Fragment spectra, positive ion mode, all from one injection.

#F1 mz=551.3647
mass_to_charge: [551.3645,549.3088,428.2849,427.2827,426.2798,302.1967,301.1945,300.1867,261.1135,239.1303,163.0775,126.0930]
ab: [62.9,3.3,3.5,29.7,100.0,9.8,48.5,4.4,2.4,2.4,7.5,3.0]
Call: Ion formula probably C32H47N4O4+. Estimated probability 0.50. It comes off at 4.6 min.
Fragment ions: 551.3645 C32H47N4O4+ precursor; 163.0775 C10H11O2+

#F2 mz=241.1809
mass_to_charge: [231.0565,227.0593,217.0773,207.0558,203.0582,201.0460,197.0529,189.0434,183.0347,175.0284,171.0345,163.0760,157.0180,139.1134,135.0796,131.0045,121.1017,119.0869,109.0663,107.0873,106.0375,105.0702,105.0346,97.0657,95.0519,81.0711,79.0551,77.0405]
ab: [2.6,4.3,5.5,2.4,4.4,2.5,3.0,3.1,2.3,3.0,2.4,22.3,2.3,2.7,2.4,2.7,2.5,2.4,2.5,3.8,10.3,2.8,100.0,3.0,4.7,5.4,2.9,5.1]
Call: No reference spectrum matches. Tentative formulas, best first: C14H25O3+ 0.38. Small ions: 81.0711 C6H9+. It comes off at 5.0 min.

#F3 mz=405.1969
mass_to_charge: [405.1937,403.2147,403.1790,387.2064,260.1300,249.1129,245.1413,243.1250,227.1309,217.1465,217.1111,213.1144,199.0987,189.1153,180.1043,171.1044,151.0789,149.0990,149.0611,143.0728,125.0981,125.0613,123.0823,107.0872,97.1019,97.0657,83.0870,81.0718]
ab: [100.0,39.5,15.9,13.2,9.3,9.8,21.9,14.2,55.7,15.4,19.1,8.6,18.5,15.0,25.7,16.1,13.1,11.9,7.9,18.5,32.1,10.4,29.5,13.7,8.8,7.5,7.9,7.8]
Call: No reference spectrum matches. Formula: undetermined. Small ions: 125.0981 C8H13O+, 123.0823 C8H11O+, 107.0872 C8H11+, 97.1019 C7H13+, 83.0870 C6H11+, 81.0718 C6H9+. It comes off at 4.4 min.

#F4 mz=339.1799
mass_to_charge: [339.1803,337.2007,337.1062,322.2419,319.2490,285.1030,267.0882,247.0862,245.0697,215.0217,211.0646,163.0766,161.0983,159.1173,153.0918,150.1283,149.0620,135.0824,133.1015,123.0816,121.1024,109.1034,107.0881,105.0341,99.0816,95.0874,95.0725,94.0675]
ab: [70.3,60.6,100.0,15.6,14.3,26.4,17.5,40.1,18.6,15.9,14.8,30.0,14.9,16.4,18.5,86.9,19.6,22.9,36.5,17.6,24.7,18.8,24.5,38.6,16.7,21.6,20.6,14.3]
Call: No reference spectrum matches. Formula: undetermined. Losses from the precursor: C6H12O6 to 159.1173. Small ions: 121.1024 C9H13+, 95.0874 C7H11+. It comes off at 4.9 min.

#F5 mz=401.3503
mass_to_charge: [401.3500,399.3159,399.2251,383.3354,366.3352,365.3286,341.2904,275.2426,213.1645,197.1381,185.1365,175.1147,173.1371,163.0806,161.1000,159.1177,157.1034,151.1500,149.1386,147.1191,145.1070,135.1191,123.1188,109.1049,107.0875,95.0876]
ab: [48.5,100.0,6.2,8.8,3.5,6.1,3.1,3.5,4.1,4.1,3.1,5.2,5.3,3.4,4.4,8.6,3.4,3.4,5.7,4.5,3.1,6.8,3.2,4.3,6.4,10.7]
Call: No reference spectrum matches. Formula: undetermined. Small ions: 149.1386 C5H17N4O+, 107.0875 C8H11+, 95.0876 C7H11+. It comes off at 8.9 min.

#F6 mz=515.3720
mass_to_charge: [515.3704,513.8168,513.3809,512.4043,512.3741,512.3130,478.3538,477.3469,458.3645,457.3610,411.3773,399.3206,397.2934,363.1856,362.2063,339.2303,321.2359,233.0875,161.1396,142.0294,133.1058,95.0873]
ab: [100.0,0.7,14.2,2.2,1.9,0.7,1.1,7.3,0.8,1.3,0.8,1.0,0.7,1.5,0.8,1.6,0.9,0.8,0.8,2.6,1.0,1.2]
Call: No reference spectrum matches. Formula: undetermined. Small ions: 161.1396 C6H17N4O+, 95.0873 C7H11+. It comes off at 8.0 min.

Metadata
Source: Homo sapiens
Mass spectrometer: impact
Extract: methanol-water (1:1)
Clinical group: healthy
Material: feces
Method: C18 reverse phase, positive ESI, Bruker Maxis Impact
Data set: SEED Grants - - Fecal
Keywords: GNPS, SEED Grants, Metabolomics, Fecal
